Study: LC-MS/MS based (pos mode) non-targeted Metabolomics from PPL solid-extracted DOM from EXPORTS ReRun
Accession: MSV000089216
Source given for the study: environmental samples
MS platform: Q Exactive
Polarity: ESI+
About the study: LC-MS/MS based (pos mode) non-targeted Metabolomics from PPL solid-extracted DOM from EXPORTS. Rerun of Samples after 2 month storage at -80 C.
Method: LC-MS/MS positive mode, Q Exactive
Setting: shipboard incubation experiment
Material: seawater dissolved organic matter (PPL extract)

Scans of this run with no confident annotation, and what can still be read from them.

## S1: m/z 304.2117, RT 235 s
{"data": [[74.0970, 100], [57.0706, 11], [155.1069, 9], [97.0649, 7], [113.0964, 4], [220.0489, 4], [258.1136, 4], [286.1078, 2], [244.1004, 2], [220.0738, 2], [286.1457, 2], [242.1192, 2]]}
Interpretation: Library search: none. Ranked ion formulas (unconfirmed): C15H30NO5+, score 0.62. Under C15H30NO5+: main product ions: 155.1069 C9H15O2+, 113.0964 C7H13O+, 97.0649 C6H9O+, 74.0970 C4H12N+, 57.0706 C4H9+.

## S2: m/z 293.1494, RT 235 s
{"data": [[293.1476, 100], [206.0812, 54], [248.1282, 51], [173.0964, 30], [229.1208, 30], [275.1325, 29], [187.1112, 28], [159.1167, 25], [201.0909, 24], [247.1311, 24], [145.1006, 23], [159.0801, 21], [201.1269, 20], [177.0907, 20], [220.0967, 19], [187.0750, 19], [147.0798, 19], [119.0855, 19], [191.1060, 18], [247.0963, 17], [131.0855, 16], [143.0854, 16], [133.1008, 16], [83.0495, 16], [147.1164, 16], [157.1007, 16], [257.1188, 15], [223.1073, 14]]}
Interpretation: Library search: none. Ranked ion formulas (unconfirmed): C15H21N2O4+, score 0.80. The first would be C15H20N2O4 as [M+H]+. Under C15H21N2O4+: peaks explained: 248.1282 C14H18NO3+, 247.0963 C14H15O4+, 223.1073 C11H15N2O3+, 220.0967 C12H14NO3+, 206.0812 C11H12NO3+, 201.1269 C14H17O+, 201.0909 C13H13O2+, 187.0750 C12H11O2+, 177.0907 C11H13O2+, 173.0964 C12H13O+, 159.1167 C12H15+, 159.0801 C11H11O+, 157.1007 C12H13+, 147.1164 C11H15+, 147.0798 C10H11O+, 145.1006 C11H13+, 143.0854 C11H11+, 133.1008 C10H13+, 131.0855 C10H11+, 119.0855 C9H11+, 83.0495 C5H7O+. Mass differences fit CH3NO to 248.1282.

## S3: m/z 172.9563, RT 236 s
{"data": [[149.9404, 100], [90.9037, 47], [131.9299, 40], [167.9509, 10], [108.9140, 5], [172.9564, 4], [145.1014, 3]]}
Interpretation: Likely inorganic or metal-containing ion.

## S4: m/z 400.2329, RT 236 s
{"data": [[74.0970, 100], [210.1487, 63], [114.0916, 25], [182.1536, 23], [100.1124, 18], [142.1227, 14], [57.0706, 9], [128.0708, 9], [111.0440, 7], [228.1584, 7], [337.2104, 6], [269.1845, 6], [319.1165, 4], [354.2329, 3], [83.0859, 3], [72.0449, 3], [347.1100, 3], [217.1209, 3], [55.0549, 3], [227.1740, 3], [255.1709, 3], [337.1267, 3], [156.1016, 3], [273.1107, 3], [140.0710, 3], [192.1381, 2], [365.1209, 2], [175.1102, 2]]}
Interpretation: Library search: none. Formula: undetermined. Small ions: 142.1227 C8H16NO+, 128.0708 C6H10NO2+, 114.0916 C6H12NO+, 111.0440 C6H7O2+, 100.1124 C6H14N+, 74.0970 C4H12N+.

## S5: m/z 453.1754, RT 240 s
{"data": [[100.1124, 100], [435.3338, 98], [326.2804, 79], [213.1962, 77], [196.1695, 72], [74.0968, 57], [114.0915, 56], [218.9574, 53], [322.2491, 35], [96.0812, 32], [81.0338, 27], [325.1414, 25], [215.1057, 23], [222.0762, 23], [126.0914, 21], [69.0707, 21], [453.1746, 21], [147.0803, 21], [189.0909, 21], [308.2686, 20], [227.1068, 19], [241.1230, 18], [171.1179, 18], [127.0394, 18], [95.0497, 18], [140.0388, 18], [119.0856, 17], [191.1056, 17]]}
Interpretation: Best ion formula, uncertain: C22H29O10+. This spectrum alone may not be enough to confirm it. Some main peaks are unassigned, so the spectrum may be mixed.

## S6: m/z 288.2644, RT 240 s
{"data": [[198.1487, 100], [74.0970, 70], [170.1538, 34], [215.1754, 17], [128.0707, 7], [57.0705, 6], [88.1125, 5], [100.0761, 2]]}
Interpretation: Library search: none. Formula: undetermined. Small ions: 88.1125 C5H14N+, 74.0970 C4H12N+.

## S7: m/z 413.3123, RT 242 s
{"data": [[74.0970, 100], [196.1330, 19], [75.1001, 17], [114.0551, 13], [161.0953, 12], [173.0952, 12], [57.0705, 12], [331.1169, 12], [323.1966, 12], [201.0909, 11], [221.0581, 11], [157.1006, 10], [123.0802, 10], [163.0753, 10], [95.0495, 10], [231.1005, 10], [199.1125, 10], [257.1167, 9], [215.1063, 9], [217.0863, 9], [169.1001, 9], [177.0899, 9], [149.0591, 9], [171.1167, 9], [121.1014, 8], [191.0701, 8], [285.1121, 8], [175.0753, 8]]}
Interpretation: Best ion formula, uncertain: C21H41N4O4+. This ion alone may not settle the call.
Annotated peaks: 217.0863 C13H13O3+; 215.1063 C14H15O2+; 201.0909 C13H13O2+; 199.1125 C14H15O+; 196.1330 C11H18NO2+; 191.0701 C11H11O3+; 175.0753 C11H11O2+; 173.0952 C10H11N3+•; 171.1167 C13H15+; 163.0753 C10H11O2+; 161.0953 C9H11N3+•; 157.1006 C12H13+; 123.0802 C8H11O+; 121.1014 C9H13+; 114.0551 C5H8NO2+; 95.0495 C6H7O+; 74.0970 C4H12N+; 57.0705 C4H9+

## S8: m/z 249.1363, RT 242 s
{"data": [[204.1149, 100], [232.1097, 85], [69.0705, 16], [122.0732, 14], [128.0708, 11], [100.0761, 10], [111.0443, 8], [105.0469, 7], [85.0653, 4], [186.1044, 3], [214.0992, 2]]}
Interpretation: Likely formula C11H21ClN2O2 ([M+H]+, ion C11H22ClN2O2+).
Annotated peaks: 232.1097 C11H19ClNO2+ (loss of NH3); 204.1149 C10H19ClNO+ (loss of CH3NO); 128.0708 C6H10NO2+; 122.0732 C5H13ClN+; 111.0443 C6H7O2+; 105.0469 C5H10Cl+; 100.0761 C5H10NO+; 69.0705 C5H9+
Possible structures for C11H21ClN2O2 [M+H]+ (probability): NC(=O)CCCCC(=O)NCCCCCCl (in silico), p=21%; something else, p=79%
